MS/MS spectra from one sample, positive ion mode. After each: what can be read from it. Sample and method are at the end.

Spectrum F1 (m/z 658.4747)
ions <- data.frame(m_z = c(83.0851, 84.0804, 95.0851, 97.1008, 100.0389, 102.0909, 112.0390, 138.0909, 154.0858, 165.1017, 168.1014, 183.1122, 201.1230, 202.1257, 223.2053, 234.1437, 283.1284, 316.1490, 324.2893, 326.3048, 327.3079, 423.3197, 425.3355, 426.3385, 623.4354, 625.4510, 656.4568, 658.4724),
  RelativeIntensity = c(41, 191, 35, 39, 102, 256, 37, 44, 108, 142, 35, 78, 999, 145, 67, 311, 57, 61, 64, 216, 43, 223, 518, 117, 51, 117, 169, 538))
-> [M+H]+ of C33H63N5O8; a weak lead is Tenacibactin M, CC(C)CCCCCCCCCCCC(=O)N(O)CCCCCNC(=O)CCC(=O)N(O)CCCCCNC(=O)CCC(=O)NO or something close to it. Class: Fatty Acyls. It comes off at 764 s.
Peaks:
  658.4724: precursor
  623.4354: C33H59N4O7+ (H2O + NH3 lost)
  326.3048: C20H40NO2+
  324.2893: C20H38NO2+
  316.1490: C13H22N3O6+
  283.1284: C13H19N2O5+
  234.1437: C9H20N3O4+
  223.2053: C15H27O+
  183.1122: C9H15N2O2+
  154.0858: C8H12NO2+
  138.0909: C8H12NO+
  102.0909: C5H12NO+
  100.0389: C4H6NO2+
  84.0804: C5H10N+
  83.0851: C6H11+
Structure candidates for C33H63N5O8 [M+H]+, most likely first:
  Tenacibactin M, CC(C)CCCCCCCCCCCC(=O)N(O)CCCCCNC(=O)CCC(=O)N(O)CCCCCNC(=O)CCC(=O)NO 35%
  not listed 65%

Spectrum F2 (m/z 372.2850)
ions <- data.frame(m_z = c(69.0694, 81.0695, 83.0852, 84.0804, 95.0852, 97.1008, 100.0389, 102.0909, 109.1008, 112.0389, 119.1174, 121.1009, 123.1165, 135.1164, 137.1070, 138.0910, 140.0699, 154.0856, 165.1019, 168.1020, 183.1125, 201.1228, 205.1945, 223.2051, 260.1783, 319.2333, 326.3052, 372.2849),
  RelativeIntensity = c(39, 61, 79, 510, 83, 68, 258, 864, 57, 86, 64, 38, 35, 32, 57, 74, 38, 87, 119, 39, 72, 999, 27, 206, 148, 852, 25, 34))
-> Ion formula probably C19H38N3O4+. It comes off at 724 s.
Peaks:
  372.2849: precursor
  260.1783: C17H24O2+•
  223.2051: C15H27O+
  183.1125: C9H15N2O2+
  154.0856: C8H12NO2+
  138.0910: C8H12NO+
  137.1070: C8H13N2+
  119.1174: C5H15N2O+
  112.0389: C5H6NO2+
  109.1008: C8H13+
  102.0909: C5H12NO+
  100.0389: C4H6NO2+
  97.1008: C7H13+
  95.0852: C7H11+
  84.0804: C5H10N+
  83.0852: C6H11+
  81.0695: C6H9+

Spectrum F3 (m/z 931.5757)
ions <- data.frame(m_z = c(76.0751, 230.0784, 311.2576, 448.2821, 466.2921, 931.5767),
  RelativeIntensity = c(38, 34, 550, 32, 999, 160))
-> A weak lead: LPE 17:1, C22H44NO7P, [2M+H]+. Another ion of the same compound would help confirm this. It comes off at 719 s.
Peaks:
  931.5767: precursor
  311.2576: C19H35O3+

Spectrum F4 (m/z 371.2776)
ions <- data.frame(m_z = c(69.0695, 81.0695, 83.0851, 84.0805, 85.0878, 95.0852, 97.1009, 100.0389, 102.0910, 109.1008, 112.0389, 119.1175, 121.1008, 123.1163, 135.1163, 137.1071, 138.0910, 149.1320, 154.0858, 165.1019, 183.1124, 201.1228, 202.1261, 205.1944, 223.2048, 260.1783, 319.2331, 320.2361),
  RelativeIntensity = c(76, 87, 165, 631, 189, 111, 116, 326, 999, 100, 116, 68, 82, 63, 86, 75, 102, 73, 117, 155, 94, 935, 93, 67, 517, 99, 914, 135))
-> Low-mass fragments fit 149.1320 C11H17+, 137.1071 C8H13N2+, 135.1163 C10H15+, 123.1163 C9H15+, 121.1008 C9H13+, 119.1175 C5H15N2O+, 112.0389 C5H6NO2+, 109.1008 C8H13+, 100.0389 C4H6NO2+, 97.1009 C7H13+, 95.0852 C7H11+, 84.0805 C5H10N+, 83.0851 C6H11+, 81.0695 C6H9+, 69.0695 C5H9+. Often a marker: 84.0805 (lysine or pipecolate immonium); isomers are possible. It comes off at 711 s.

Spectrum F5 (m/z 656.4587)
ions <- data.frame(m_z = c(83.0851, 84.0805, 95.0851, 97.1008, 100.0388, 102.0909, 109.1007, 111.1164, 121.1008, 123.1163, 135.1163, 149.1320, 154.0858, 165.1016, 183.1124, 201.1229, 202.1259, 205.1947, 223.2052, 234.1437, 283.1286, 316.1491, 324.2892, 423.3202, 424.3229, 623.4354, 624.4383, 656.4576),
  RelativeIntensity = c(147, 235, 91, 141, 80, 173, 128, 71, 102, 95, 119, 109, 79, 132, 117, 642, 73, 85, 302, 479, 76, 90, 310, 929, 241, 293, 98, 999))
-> Ion C33H62N5O8+, likely [M+H]+ of C33H61N5O8; structure open. It comes off at 750 s.
Peaks:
  656.4576: precursor
  324.2892: C20H38NO2+
  316.1491: C13H22N3O6+
  283.1286: C13H19N2O5+
  234.1437: C9H20N3O4+
  223.2052: C15H27O+
  205.1947: C15H25+
  183.1124: C9H15N2O2+
  154.0858: C8H12NO2+
  149.1320: C11H17+
  135.1163: C10H15+
  123.1163: C9H15+
  121.1008: C9H13+
  111.1164: C8H15+
  109.1007: C8H13+
  102.0909: C5H12NO+
  100.0388: C4H6NO2+
  97.1008: C7H13+
  95.0851: C7H11+
  84.0805: C5H10N+
  83.0851: C6H11+
Structure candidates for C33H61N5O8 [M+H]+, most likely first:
  CC(C)CCCCCCCCCC=CC(=O)N(O)CCCCCNC(=O)CCC(=O)N(O)CCCCCNC(=O)CCC(=O)NO 44%
  not listed 56%

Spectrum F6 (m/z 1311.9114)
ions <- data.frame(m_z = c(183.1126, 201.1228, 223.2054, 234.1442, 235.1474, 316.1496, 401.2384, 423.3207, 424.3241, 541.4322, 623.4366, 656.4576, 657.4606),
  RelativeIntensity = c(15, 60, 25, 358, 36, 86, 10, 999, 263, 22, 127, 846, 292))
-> Composition C66H123N10O16+; not identified further. It comes off at 752 s.

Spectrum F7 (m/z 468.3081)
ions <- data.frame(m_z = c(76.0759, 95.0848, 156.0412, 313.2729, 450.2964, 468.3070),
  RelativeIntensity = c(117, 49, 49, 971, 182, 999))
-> Neutral losses: H2O to 450.2964. Ranked ion formulas (unconfirmed): C22H47NO7P+ (100% of fragment height); C24H42N3O6+ (100% of fragment height). The first would be C22H46NO7P as [M+H]+. Under C22H47NO7P+: fragments: 450.2964 C22H45NO6P+, 313.2729 C19H37O3+, 156.0412 C3H11NO4P+, 95.0848 C7H11+, 76.0759 C3H10NO+. It comes off at 761 s.

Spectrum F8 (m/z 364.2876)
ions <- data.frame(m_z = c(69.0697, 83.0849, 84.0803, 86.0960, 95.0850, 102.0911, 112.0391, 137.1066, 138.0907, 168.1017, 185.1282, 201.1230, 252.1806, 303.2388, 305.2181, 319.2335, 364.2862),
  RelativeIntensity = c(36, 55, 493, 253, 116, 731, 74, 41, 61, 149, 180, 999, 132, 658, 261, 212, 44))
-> Low-mass fragments fit 112.0391 C5H6NO2+, 95.0850 C7H11+, 86.0960 C5H12N+, 84.0803 C5H10N+, 83.0849 C6H11+. Often a marker: 86.0960 (leucine or isoleucine immonium), 84.0803 (lysine or pipecolate immonium); isomers are possible. It comes off at 724 s.

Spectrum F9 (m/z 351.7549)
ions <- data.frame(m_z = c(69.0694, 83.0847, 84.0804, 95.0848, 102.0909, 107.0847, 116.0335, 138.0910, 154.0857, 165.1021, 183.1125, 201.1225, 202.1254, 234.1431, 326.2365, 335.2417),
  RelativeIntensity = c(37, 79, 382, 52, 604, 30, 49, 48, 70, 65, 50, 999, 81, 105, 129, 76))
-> Low-mass fragments fit 95.0848 C7H11+, 84.0804 C5H10N+, 83.0847 C6H11+. Often a marker: 84.0804 (lysine or pipecolate immonium); isomers are possible. It comes off at 771 s.

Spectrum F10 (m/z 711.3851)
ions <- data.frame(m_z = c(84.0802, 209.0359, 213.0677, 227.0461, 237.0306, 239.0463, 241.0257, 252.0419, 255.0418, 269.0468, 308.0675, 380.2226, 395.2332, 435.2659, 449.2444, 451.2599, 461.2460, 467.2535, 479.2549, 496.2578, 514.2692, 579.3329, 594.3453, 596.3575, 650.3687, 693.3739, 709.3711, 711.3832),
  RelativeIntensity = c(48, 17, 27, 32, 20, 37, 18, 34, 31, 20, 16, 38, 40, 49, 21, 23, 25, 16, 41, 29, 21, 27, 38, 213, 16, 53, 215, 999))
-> Neutral losses: H2O to 693.3739. Low-mass fragments fit 84.0802 C5H10N+. Often a marker: 84.0802 (lysine or pipecolate immonium); isomers are possible. It comes off at 774 s.

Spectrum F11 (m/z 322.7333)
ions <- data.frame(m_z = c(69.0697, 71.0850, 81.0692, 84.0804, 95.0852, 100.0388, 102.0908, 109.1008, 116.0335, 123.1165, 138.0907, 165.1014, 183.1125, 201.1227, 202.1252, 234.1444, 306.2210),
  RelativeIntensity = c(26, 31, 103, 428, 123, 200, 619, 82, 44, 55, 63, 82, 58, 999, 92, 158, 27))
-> Low-mass fragments fit 109.1008 C8H13+, 100.0388 C4H6NO2+, 95.0852 C7H11+, 84.0804 C5H10N+, 81.0692 C6H9+. Often a marker: 84.0804 (lysine or pipecolate immonium); isomers are possible. It comes off at 732 s.

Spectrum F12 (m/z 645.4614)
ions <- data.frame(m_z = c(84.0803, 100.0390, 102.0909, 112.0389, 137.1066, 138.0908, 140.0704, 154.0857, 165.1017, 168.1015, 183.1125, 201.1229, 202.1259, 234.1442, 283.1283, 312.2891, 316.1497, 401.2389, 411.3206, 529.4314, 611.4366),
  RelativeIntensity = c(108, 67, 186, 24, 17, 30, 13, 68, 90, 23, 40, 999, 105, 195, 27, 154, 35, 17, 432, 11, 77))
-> Low-mass fragments fit 100.0390 C4H6NO2+, 84.0803 C5H10N+. It comes off at 731 s.

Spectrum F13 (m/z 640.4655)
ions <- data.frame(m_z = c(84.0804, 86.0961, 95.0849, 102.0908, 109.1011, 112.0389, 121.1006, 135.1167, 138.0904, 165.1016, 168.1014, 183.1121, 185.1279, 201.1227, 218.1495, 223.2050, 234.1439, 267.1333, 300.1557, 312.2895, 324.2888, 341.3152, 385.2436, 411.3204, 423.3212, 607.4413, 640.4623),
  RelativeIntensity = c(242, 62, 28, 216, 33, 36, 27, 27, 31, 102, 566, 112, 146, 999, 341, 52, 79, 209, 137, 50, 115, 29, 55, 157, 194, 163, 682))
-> Ion C33H62N5O7+, likely [M+H]+ of C33H61N5O7; structure open. It comes off at 741 s.
Peaks:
  640.4623: precursor
  423.3212: C24H43N2O4+
  411.3204: C23H43N2O4+
  385.2436: C18H33N4O5+
  324.2888: C20H38NO2+
  312.2895: C19H38NO2+
  300.1557: C13H22N3O5+
  267.1333: C13H19N2O4+
  234.1439: C9H20N3O4+
  223.2050: C15H27O+
  218.1495: C9H20N3O3+
  185.1279: C9H17N2O2+
  183.1121: C9H15N2O2+
  168.1014: C9H14NO2+
  102.0908: C5H12NO+
  86.0961: C5H12N+
  84.0804: C5H10N+

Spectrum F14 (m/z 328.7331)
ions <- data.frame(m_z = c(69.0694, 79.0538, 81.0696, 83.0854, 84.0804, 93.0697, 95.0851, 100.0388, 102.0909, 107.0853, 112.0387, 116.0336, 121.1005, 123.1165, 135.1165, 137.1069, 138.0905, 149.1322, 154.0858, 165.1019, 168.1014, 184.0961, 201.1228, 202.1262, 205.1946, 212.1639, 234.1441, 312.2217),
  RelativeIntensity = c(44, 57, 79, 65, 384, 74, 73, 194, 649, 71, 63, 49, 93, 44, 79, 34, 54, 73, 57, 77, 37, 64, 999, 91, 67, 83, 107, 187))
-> Low-mass fragments fit 121.1005 C9H13+, 112.0387 C5H6NO2+, 107.0853 C8H11+, 100.0388 C4H6NO2+, 95.0851 C7H11+, 93.0697 C7H9+, 84.0804 C5H10N+, 83.0854 C6H11+, 81.0696 C6H9+, 79.0538 C6H7+. Often a marker: 84.0804 (lysine or pipecolate immonium); isomers are possible. It comes off at 736 s.

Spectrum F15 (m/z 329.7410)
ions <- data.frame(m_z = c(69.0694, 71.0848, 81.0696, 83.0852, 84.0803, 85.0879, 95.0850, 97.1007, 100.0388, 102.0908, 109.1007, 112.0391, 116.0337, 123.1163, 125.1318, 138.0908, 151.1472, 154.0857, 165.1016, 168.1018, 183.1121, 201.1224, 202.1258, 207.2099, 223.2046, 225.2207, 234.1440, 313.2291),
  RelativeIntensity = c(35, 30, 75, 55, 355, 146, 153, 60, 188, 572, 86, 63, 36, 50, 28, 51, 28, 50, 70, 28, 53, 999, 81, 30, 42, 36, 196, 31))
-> Low-mass fragments fit 123.1163 C9H15+, 112.0391 C5H6NO2+, 109.1007 C8H13+, 100.0388 C4H6NO2+, 97.1007 C7H13+, 95.0850 C7H11+, 84.0803 C5H10N+, 83.0852 C6H11+, 81.0696 C6H9+. Often a marker: 84.0803 (lysine or pipecolate immonium); isomers are possible. It comes off at 765 s.

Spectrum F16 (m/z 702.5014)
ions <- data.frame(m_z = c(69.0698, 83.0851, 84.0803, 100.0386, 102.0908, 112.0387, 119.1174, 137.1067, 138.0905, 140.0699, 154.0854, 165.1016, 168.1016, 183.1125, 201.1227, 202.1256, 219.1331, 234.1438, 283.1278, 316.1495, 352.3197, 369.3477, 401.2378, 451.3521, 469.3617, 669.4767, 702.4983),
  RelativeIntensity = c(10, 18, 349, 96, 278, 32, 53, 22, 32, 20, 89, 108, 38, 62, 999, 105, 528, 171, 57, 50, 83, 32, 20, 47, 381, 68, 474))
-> Ion C35H68N5O9+, likely [M+H]+ of C35H67N5O9; structure open. Class: Fatty Acyls. It comes off at 771 s.
Peaks:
  702.4983: precursor
  451.3521: C26H47N2O4+
  352.3197: C22H42NO2+
  316.1495: C13H22N3O6+
  283.1278: C13H19N2O5+
  234.1438: C9H20N3O4+
  219.1331: C9H19N2O4+
  183.1125: C9H15N2O2+
  154.0854: C8H12NO2+
  119.1174: C5H15N2O+
  102.0908: C5H12NO+
  100.0386: C4H6NO2+
  84.0803: C5H10N+

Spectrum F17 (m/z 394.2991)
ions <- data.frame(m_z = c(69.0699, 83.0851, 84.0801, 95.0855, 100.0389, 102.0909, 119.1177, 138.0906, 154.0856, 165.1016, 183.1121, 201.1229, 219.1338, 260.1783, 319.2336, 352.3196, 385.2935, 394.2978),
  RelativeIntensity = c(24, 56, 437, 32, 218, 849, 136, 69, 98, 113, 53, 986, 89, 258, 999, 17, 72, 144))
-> Low-mass fragments fit 119.1177 C5H15N2O+, 100.0389 C4H6NO2+, 84.0801 C5H10N+, 83.0851 C6H11+. Often a marker: 84.0801 (lysine or pipecolate immonium); isomers are possible. It comes off at 742 s.

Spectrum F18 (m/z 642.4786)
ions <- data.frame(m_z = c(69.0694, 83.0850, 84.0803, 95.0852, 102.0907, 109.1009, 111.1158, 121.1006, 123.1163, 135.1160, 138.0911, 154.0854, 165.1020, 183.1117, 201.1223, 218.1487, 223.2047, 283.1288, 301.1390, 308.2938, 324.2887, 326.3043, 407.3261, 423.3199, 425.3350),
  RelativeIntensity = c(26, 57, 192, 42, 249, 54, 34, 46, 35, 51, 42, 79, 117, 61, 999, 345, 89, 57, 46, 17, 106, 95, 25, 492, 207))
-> Low-mass fragments fit 135.1160 C10H15+, 109.1009 C8H13+, 84.0803 C5H10N+, 83.0850 C6H11+. Often a marker: 84.0803 (lysine or pipecolate immonium); isomers are possible. It comes off at 773 s.

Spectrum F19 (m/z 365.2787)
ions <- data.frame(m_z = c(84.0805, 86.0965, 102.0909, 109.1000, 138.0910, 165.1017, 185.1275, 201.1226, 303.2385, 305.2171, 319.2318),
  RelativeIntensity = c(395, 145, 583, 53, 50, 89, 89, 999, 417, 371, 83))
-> Low-mass fragments fit 86.0965 C5H12N+, 84.0805 C5H10N+. Often a marker: 84.0805 (lysine or pipecolate immonium); isomers are possible. It comes off at 728 s.

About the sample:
Organism: Tenacibaculum
MS platform: impact II
Preparation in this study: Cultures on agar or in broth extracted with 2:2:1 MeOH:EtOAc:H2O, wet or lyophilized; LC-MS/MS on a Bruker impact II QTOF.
Run details: strain: Cn-5-1; extract: Wet; medium: agar
Project: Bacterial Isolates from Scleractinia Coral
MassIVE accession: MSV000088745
